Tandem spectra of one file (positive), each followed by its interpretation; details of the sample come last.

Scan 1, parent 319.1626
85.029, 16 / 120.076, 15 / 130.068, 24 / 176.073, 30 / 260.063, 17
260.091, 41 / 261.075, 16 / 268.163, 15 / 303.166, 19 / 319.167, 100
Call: Precursor loses C3H9N to 260.091. Low-mass fragments fit 85.029 C4H5O2+. Eluted at 2.6 min.

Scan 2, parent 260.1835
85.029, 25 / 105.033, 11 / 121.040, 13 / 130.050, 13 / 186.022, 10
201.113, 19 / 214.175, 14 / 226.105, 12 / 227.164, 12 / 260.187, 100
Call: Low-mass fragments fit 85.029 C4H5O2+. Eluted at 2.7 min.

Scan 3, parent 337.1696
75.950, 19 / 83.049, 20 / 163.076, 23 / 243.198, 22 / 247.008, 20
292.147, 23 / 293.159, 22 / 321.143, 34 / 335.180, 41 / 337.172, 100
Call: Tentative composition C15H26N2NaO5+. This ion alone may not settle the call. Eluted at 3.2 min.

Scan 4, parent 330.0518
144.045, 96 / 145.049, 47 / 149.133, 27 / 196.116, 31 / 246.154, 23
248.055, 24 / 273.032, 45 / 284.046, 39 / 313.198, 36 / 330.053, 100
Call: Precursor loses CH2O2 to 284.046. Eluted at 3.9 min.

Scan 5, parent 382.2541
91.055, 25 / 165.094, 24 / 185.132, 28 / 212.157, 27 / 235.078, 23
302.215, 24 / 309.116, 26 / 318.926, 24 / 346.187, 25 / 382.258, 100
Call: Tentative composition C19H37NNaO5+. This ion alone may not settle the call. Some main peaks are unassigned, so the spectrum may be mixed. Eluted at 3.8 min.

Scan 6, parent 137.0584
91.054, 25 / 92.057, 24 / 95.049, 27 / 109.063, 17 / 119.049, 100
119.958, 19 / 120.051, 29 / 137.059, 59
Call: Ion C8H9O2+, likely [M+H]+ of C8H8O2; structure open. Eluted at 1.4 min.
Annotated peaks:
- 91.054: C7H7+ (loss of CH2O2)
- 95.049: C6H7O+ (loss of C2H2O)
- 119.049: C8H7O+ (loss of H2O)
- 137.059: C8H9O2+ precursor

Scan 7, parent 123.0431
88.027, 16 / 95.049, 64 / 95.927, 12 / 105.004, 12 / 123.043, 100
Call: Tentative composition C7H7O2+. May be an in-source fragment. Eluted at 2.0 min.
Annotated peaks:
- 95.049: C6H7O+ (loss of CO)
- 123.043: C7H7O2+ precursor

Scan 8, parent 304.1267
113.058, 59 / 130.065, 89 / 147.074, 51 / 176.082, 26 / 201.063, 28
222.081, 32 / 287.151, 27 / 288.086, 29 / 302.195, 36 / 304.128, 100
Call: The ion is C15H18N3O4+. A better scan would help confirm this. Eluted at 2.4 min.

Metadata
Species: Homo sapiens
MS platform: maXis
Preparation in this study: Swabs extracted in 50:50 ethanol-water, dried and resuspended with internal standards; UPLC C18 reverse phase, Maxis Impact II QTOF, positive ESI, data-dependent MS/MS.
Time: Week 3
Clinical group: healthy
Method: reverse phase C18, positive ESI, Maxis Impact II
Material: skin swab, armpit
Project: Lululemon clothes study
Tags: clothes, beauty
MassIVE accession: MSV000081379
